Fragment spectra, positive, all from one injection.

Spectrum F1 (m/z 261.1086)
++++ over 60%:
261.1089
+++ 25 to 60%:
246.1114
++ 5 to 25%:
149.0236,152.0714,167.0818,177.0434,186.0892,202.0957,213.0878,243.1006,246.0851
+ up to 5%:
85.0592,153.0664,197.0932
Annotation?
Best ion formula, uncertain: C10H17N2O6+. Likely class: Carboxylic acids and derivatives. It comes off at 0.9 min.
Peak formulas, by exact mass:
  261.1089 = C10H17N2O6+ (precursor)
  246.0851 = C9H14N2O6+•
  213.0878 = C9H13N2O4+
  197.0932 = C9H13N2O3+
  167.0818 = C8H11N2O2+
  153.0664 = C7H9N2O2+
  152.0714 = C8H10NO2+
  149.0236 = C8H5O3+

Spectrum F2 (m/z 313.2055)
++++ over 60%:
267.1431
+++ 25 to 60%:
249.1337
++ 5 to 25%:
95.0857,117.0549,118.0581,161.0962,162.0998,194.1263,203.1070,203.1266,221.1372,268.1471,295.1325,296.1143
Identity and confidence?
Best ion formula, uncertain: C13H30NO7+. What was isolated is the M+1 isotope of that ion. It comes off at 3.4 min.

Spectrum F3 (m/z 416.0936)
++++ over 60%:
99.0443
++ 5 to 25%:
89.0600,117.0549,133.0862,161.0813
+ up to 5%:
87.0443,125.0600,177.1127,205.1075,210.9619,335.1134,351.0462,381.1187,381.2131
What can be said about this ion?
By mass alone: 161.0813 C7H13O4+, 117.0549 C5H9O3+, 99.0443 C5H7O2+, 89.0600 C4H9O2+. Possible markers: 89.0600 (polyethylene glycol unit). Tentative formulas, best first: C15H18N3O11+ (72% of fragment height). It comes off at 3.9 min.

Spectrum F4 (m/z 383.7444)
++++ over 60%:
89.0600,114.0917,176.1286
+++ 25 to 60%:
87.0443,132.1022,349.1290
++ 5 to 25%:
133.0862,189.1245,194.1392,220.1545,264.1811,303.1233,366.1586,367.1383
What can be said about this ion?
By mass alone: 132.1022 C6H14NO2+, 114.0917 C6H12NO+, 89.0600 C4H9O2+, 87.0443 C4H7O2+. Possible markers: 89.0600 (polyethylene glycol unit). It comes off at 4.4 min.

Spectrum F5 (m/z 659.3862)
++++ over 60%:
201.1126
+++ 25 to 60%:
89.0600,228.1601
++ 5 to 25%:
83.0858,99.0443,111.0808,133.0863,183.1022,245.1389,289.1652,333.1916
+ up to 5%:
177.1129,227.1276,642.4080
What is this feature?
Likely formula C30H58O15 ([M+H]+, ion C30H59O15+). It comes off at 6.4 min.
Peak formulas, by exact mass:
  333.1916 = C16H29O7+
  289.1652 = C14H25O6+
  245.1389 = C12H21O5+
  201.1126 = C10H17O4+
  183.1022 = C10H15O3+
  111.0808 = C7H11O+
  99.0443 = C5H7O2+
  89.0600 = C4H9O2+
  83.0858 = C6H11+
Chance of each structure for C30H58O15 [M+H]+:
  O=C(O)CCCCCCC(=O)OCCOCCOCCOCCOCCOCCOCCOCCOCCOCCOCCO (in silico) (0.07)
  O=C(CCCCCCC(=O)OCCOCCOCCOCCOCCOCCO)OCCOCCOCCOCCOCCO (in silico) (0.06)
  none of these (0.87)

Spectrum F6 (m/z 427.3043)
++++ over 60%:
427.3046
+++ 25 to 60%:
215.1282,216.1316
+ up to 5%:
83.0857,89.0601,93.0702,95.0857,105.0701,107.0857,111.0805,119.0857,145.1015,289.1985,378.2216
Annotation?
By mass alone: 111.0805 C7H11O+, 107.0857 C8H11+, 89.0601 C4H9O2+, 83.0857 C6H11+. It comes off at 7.1 min.

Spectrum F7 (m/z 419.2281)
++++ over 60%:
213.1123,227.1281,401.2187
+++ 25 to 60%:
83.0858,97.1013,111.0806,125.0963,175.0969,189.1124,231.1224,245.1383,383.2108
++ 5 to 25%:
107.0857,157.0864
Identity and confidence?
Best ion formula, uncertain: C20H35O9+. It comes off at 7.5 min.
Peak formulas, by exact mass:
  401.2187 = C20H33O8+
  245.1383 = C12H21O5+
  231.1224 = C11H19O5+
  227.1281 = C12H19O4+
  213.1123 = C11H17O4+
  189.1124 = C9H17O4+
  175.0969 = C8H15O4+
  157.0864 = C8H13O3+
  125.0963 = C8H13O+
  111.0806 = C7H11O+
  107.0857 = C8H11+
  97.1013 = C7H13+
  83.0858 = C6H11+

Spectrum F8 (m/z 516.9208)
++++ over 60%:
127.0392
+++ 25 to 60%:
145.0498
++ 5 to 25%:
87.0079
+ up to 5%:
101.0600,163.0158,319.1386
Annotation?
By mass alone: 145.0498 C6H9O4+, 127.0392 C6H7O3+, 87.0079 C3H3O3+. It comes off at 8.8 min.

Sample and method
Source given for the study: environmental samples
Mass spectrometer: Q Exactive
Sample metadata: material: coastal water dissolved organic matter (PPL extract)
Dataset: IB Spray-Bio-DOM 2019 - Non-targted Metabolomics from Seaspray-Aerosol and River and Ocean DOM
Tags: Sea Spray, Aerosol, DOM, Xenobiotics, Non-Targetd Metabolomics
